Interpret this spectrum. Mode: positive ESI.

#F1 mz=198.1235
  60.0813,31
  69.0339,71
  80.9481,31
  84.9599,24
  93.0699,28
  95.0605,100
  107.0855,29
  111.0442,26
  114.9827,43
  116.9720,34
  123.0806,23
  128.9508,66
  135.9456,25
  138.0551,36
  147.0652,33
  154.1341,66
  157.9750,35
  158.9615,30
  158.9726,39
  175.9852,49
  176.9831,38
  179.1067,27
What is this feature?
The ion is C9H16N3O2+. A better scan would help confirm this. Eluted at 14 s.

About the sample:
Acquired on: Q Exactive
Study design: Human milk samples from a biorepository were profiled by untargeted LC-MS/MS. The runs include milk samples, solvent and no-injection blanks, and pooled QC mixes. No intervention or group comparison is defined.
Sample metadata: run type: pooled QC; method: pooled QC mix
